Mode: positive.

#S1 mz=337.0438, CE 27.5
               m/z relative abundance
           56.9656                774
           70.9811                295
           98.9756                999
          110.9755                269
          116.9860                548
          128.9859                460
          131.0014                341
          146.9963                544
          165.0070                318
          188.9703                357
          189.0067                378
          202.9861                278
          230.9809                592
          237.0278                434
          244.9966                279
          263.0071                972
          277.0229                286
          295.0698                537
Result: Likely calcium adduct ion: CaC10H17O10+.

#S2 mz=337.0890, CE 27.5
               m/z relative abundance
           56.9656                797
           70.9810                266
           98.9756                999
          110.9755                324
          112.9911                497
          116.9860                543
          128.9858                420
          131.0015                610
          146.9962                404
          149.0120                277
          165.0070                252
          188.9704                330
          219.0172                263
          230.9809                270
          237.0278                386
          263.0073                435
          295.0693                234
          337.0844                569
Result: Likely calcium adduct ion: CaC8H22N2O8Na+.

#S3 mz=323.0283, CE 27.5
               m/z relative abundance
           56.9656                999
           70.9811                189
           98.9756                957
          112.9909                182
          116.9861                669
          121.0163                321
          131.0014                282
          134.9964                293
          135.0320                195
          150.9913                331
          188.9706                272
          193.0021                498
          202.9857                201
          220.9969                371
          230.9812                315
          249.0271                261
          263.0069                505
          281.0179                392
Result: Likely calcium adduct ion: CaC9H15O10+.

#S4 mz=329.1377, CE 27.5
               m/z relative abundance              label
           81.0340                 58           C5H5O+
           91.0546                 96            C7H7+
           98.9845                999
          105.0701                160            C8H9+
          117.0699                 83            C9H9+
          121.0284                188          C7H5O2+
          143.0854                313          C11H11+
          145.1010                335          C11H13+
          147.1165                 61          C11H15+
          161.0594                103         C10H9O2+
          169.1010                101          C13H13+
          174.9919                 67
          237.1272                248 C17H17O+ loss of C2H4O4
          265.1218                167 C18H17O2+ loss of CH2O2 + H2O
          268.0726                100       C16H12O4+•
          283.1324                269 C18H19O3+ loss of CH2O2
          311.1276                220 C19H19O4+ loss of H2O
          329.1388                171        precursor
Result: Composition C19H21O5+; not identified further.
Possible structures (probability): 0.20 Teucvin, CC1CC2OC(=O)C3=C2C(CCC3)C12CC(c1ccoc1)OC2=O as [M+H]+; 0.07 Levatin, C=C1CCC23CC(CCC2C12CC(c1ccoc1)OC2=O)OC3=O as [M+H]+; 0.05 CC12CC(c3ccoc3)OC(=O)C1CCC1C3C=CC(OC3=O)C12 as [M+H]+ (in silico); 0.04 Diosbulbin G, CC12CC(c3ccoc3)OC(=O)C1CC1OC(=O)C3CC(O)CC2C13 as [M+H-H2O]+; 0.64 other

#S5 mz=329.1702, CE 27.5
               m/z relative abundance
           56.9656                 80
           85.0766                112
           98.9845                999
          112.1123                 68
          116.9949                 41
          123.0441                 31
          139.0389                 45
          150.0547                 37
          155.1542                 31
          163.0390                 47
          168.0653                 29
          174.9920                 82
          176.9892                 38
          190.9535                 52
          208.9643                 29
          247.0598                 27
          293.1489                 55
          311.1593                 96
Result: Low-mass fragments fit 112.1123 C7H14N+, 85.0766 C4H9N2+.

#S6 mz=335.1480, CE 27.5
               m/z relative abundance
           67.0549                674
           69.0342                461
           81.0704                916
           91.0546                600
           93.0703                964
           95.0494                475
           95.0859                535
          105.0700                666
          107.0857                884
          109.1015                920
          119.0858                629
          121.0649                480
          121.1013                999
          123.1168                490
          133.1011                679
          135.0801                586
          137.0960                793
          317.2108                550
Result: Ranked ion formulas (unconfirmed): C18H23O6+, score 0.70. If right, neutral C18H22O6, [M+H]+. If C18H23O6+: peaks explained: 137.0960 C9H13O+, 135.0801 C9H11O+, 133.1011 C10H13+, 123.1168 C9H15+, 121.1013 C9H13+, 121.0649 C8H9O+, 119.0858 C9H11+, 109.1015 C8H13+, 107.0857 C8H11+, 105.0700 C8H9+, 95.0859 C7H11+, 95.0494 C6H7O+, 93.0703 C7H9+, 91.0546 C7H7+, 81.0704 C6H9+, 69.0342 C4H5O+, 67.0549 C5H7+.

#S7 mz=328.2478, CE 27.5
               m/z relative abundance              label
           55.0550                 31            C4H7+
           57.0707                 37            C4H9+
           68.0502                 30           C4H6N+
           81.0704                 25
           94.0655                 28           C6H8N+
           98.9845                663
          110.0601                 25
          174.9919                 58
          222.2217                 57         C15H28N+
          226.2162                217        C14H28NO+
          234.2215                 85 C16H28N+ loss of C2H6O4
          236.2367                 35 C16H30N+ loss of C2H4O4
          250.2158                 35 C16H28NO+ loss of C2H6O3
          264.2321                 93 C17H30NO+ loss of CH2O2 + H2O
          282.2422                 71 C17H32NO2+ loss of CH2O2
          292.2260                 45 C18H30NO2+ loss of 2 H2O
          310.2372                356 C18H32NO3+ loss of H2O
          328.2477                999        precursor
Result: Composition C18H34NO4+; not identified further.

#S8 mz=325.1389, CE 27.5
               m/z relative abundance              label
           55.0187                 24
           57.0343                 34
           69.0342                161           C4H5O+
           71.0498                 51           C4H7O+
           81.0341                169           C5H5O+
           99.0443                 69          C5H7O2+
          118.0653                 57           C8H8N+
          145.0759                 68          C9H9N2+
          147.0915                 75         C9H11N2+
          148.0475                 20
          163.0387                 73          C9H7O3+
          173.0708                127        C10H9N2O+
          175.0864                 64       C10H11N2O+
          191.0813                999 C10H11N2O2+ from *n1c(=O)c(=O)[nH]c2cc(C)c(C)cc21
          192.0844                 29
          307.1282                272 C15H19N2O5+ loss of H2O
          325.1388                194        precursor
Result: [M+H]+ of C15H20N2O6, probably Quinoxalinedione + 2Methyl +, Cc1cc2[nH]c(=O)c(=O)n(CC(O)C(O)C(O)CO)c2cc1C. Class: Diazanaphthalenes.
Possible structures for C15H20N2O6 [M+H]+ (probability): 0.83 Quinoxalinedione + 2Methyl +, Cc1cc2[nH]c(=O)c(=O)n(CC(O)C(O)C(O)CO)c2cc1C; 0.17 other

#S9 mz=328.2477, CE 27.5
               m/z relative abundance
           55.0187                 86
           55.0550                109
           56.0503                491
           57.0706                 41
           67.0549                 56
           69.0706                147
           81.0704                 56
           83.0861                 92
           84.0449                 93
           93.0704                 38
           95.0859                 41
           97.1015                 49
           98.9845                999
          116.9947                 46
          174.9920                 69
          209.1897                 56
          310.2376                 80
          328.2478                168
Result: Best ion formula, uncertain: C18H34NO4+. Some main peaks are unassigned, so the spectrum may be mixed.

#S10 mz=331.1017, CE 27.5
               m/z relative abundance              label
           70.0659                 37
           81.0702                 34
           95.0494                 34
           98.9845                579
          109.1013                 50           C8H13+
          122.0599                 47
          123.0441                105          C7H7O2+
          124.0758                 43
          127.0386                 42          C6H7O3+
          137.0957                 39
          140.0702                113
          144.0446                 37
          151.0387                179          C8H7O3+
          162.0550                 58
          169.0493                999          C8H9O4+
          172.0391                149
          176.9892                 53
          190.0495                428
Result: [M+H]+ of C14H18O9; probably Phloracetophenone 4'-O-glucoside, CC(=O)c1c(O)cc(OC2OC(CO)C(O)C(O)C2O)cc1O or a near isomer. Class: Organooxygen compounds.
Possible structures for C14H18O9 [M+H]+ (probability): 0.16 Myrciaphenone A, CC(=O)c1c(O)cc(O)cc1OC1OC(CO)C(O)C(O)C1O; 0.11 Phloracetophenone 4'-O-glucoside, CC(=O)c1c(O)cc(OC2OC(CO)C(O)C(O)C2O)cc1O; 0.73 other

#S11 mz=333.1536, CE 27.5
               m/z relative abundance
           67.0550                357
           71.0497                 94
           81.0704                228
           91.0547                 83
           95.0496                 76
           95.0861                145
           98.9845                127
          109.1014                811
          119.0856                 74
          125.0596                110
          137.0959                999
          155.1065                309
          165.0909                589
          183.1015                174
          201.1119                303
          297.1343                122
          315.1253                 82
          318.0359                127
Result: Ranked ion formulas (unconfirmed): C15H25O8+, score 0.86. If right, neutral C15H24O8, [M+H]+. If C15H25O8+: assigned ions: 297.1343 C15H21O6+, 201.1119 C10H17O4+, 183.1015 C10H15O3+, 165.0909 C10H13O2+, 155.1065 C9H15O2+, 137.0959 C9H13O+, 125.0596 C7H9O2+, 119.0856 C9H11+, 109.1014 C8H13+, 95.0861 C7H11+, 95.0496 C6H7O+, 91.0547 C7H7+, 81.0704 C6H9+, 71.0497 C4H7O+, 67.0550 C5H7+. Precursor loses C5H8O4 to 201.1119.

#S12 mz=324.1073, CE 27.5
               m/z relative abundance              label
           85.0289                 20
          162.0548                999         C9H8NO2+
          163.0584                 25
Result: C15H18NO7+; most likely C15H17NO7 as [M+H]+. No structure assigned.

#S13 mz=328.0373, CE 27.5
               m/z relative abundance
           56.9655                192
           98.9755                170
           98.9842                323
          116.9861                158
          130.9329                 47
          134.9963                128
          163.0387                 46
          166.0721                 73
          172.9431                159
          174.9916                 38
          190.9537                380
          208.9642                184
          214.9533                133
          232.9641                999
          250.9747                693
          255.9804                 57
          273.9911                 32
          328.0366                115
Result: Likely inorganic or metal-containing ion.

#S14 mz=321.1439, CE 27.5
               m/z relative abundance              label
           67.0549                129            C5H7+
           94.0656                116           C6H8N+
          108.0810                118          C7H10N+
          138.0548                295         C7H8NO2+
          156.0652                141        C7H10NO3+
          166.0863                118        C9H12NO2+
          196.0988                151       C13H12N2+•
          206.0835                263       C14H10N2+•
          211.1224                173        C14H15N2+
          221.1071                143        C15H13N2+
          224.0937                120      C14H12N2O+•
          239.1175                340 C15H15N2O+ loss of CH6O4
          257.1279                133 C15H17N2O2+ loss of CH2O2 + H2O
          267.1124                676 C16H15N2O2+ loss of 3 H2O
          276.1221                134 C15H18NO4+ loss of CH3NO
          285.1228                999 C16H17N2O3+ loss of 2 H2O
          303.1334                729 C16H19N2O4+ loss of H2O
          321.1435                373        precursor
Result: [M+H]+ of C16H20N2O5; a weak lead is Cc1ncc(CO)c(Cc2nc(C)c(O)c(CO)c2CO)c1O or something close to it. Class: Pyridines and derivatives.
Possible structures for C16H20N2O5 [M+H]+ (probability): 0.32 Cc1ncc(CO)c(Cc2nc(C)c(O)c(CO)c2CO)c1O; 0.05 Cc1ncc(CO)c(CO)c1Oc1c(C)ncc(CO)c1CO; 0.04 Cc1ncc(Cc2nc(C)c(O)c(CO)c2CO)c(CO)c1O; 0.59 other

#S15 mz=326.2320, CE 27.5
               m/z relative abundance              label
           55.0551                 75            C4H7+
           57.0707                283            C4H9+
           67.0549                121            C5H7+
           71.0862                132           C5H11+
           80.0501                122           C5H6N+
           81.0705                117            C6H9+
           83.0861                 70           C6H11+
           85.1017                 74           C6H13+
           95.0859                177           C7H11+
           98.9845                999
          109.1015                 81           C8H13+
          112.0395                 74         C5H6NO2+
          116.0344                 99         C4H6NO3+
          126.0550                579         C6H8NO2+
          174.9921                113
          296.2217                112 C17H30NO3+ loss of CH2O
          308.2216                291 C18H30NO3+ loss of H2O
          326.2321                 82        precursor
Result: C18H32NO4+; most likely C18H31NO4 as [M+H]+. No structure assigned.

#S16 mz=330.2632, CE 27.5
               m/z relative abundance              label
           55.0550                 41            C4H7+
           56.0504                 17           C3H6N+
           57.0707                 44            C4H9+
           58.0296                 19          C2H4NO+
           60.0452                 21          C2H6NO+
           67.0550                 28            C5H7+
           69.0706                 39            C5H9+
           71.0861                 16           C5H11+
           72.0452                 19          C3H6NO+
           81.0704                 21            C6H9+
           83.0859                 16           C6H11+
           84.0451                 18          C4H6NO+
           95.0857                 18           C7H11+
           96.0447                 23          C5H6NO+
           98.9845                156
          252.2318                 29 C16H30NO+ loss of C2H6O3
          266.2478                 19 C17H32NO+ loss of CH2O2 + H2O
          330.2634                999        precursor
Result: Best ion formula, uncertain: C18H36NO4+.

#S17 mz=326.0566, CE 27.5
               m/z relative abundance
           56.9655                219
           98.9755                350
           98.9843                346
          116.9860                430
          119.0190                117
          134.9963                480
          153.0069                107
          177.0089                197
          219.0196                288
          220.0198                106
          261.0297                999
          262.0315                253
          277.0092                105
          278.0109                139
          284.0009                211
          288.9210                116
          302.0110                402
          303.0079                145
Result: No confident match or formula.

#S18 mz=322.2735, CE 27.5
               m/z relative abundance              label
           55.0550                 54            C4H7+
           62.0608                999          C2H8NO+
           67.0549                169            C5H7+
           69.0706                 43            C5H9+
           79.0548                109            C6H7+
           81.0704                184            C6H9+
           91.0546                 50            C7H7+
           93.0703                123            C7H9+
           95.0859                124           C7H11+
          105.0702                 35
          107.0858                 75           C8H11+
          109.1013                 60           C8H13+
          119.0854                 29
          121.1012                 59           C9H13+
          135.1167                 33
          261.2216                 34
          291.1950                 32
          322.2735                119        precursor
Result: A weak lead: NAE 18:3, C20H35NO2, [M+H]+.

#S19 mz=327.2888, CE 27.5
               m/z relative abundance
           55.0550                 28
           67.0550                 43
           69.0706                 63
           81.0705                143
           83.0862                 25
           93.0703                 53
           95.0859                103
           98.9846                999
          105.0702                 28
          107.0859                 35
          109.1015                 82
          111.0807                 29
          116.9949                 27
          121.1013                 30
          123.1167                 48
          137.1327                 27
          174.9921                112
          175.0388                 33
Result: C20H39O3+; most likely C20H38O3 as [M+H]+. No structure assigned. Some main peaks are unassigned, so the spectrum may be mixed.

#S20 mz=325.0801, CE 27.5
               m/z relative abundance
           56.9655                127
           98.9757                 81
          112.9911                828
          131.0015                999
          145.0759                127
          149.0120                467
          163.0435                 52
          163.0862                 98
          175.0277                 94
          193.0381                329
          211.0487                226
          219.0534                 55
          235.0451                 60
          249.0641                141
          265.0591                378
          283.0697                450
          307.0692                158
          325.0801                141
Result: Ranked ion formulas (unconfirmed): C9H17N4O7S+, score 0.13. Precursor loses H2O to 307.0692, C2H2O to 283.0697, C2H4O2 to 265.0591, C5H8O4 to 193.0381. Low-mass fragments fit 145.0759 C9H9N2+.

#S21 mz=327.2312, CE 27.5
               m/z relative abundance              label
           81.0704                133            C6H9+
           91.0547                105            C7H7+
           93.0703                105            C7H9+
           98.9845                999
          105.0701                160            C8H9+
          107.0857                119           C8H11+
          119.0856                119           C9H11+
          121.1012                109           C9H13+
          133.1010                111          C10H13+
          145.1010                152          C11H13+
          147.1166                218          C11H15+
          157.1011                130          C12H13+
          159.1167                241          C12H15+
          171.1167                113          C13H15+
          174.9921                109
          253.1948                690 C19H25+ loss of C3H6O2
          254.2017                103         C19H26+•
          327.2313                452        precursor
Result: Composition C22H31O2+; not identified further.

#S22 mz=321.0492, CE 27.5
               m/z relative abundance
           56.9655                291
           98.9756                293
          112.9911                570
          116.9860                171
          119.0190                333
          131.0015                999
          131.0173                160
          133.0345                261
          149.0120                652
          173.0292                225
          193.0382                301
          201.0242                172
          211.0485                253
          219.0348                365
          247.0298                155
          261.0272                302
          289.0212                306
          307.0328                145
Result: Ranked ion formulas (unconfirmed): C8H19O9P2+, score 0.42. Precursor loses C2H4O2 to 261.0272.

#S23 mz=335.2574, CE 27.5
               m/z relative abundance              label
           55.0550                262            C4H7+
           57.0343                247           C3H5O+
           67.0549                959            C5H7+
           69.0706                222            C5H9+
           79.0548                490            C6H7+
           81.0704                857            C6H9+
           83.0861                 91           C6H11+
           91.0546                245            C7H7+
           93.0703                517            C7H9+
           95.0859                682           C7H11+
          105.0702                148            C8H9+
          107.0858                270           C8H11+
          109.1014                282           C8H13+
          119.0856                126           C9H11+
          121.1012                192           C9H13+
          133.1009                 86          C10H13+
          135.1167                140          C10H15+
          335.2574                999        precursor
Result: A weak lead: MG 18:3, C21H36O4, [M+H-H2O]+.

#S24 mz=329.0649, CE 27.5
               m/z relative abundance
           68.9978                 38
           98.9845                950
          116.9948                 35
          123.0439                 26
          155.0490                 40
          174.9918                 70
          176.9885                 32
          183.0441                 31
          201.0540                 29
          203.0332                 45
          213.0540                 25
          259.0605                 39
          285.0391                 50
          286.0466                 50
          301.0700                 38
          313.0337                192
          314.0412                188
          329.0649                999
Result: C17H13O7+; most likely C17H12O7 as [M+H]+. No structure assigned.

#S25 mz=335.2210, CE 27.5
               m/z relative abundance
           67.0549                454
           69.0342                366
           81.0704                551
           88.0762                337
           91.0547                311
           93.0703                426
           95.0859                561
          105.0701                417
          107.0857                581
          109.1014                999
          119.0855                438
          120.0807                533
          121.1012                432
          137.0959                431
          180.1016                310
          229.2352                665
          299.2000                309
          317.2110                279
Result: Precursor loses H2O to 317.2110, 2 H2O to 299.2000. Low-mass fragments fit 137.0959 C9H13O+, 121.1012 C9H13+, 120.0807 C8H10N+, 119.0855 C9H11+, 109.1014 C8H13+, 107.0857 C8H11+, 105.0701 C8H9+, 95.0859 C7H11+, 93.0703 C7H9+, 91.0547 C7H7+, 88.0762 C4H10NO+, 81.0704 C6H9+. Commonly read as 120.0807 (phenylalanine immonium), 91.0547 (benzyl or tropylium), though other structures fit.

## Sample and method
Study organism: Dioscorea bulbifera
MS platform: Q Exactive
Title: Reference metabolome of Dioscorea bulbifera, several tissues, redundant spectra removed
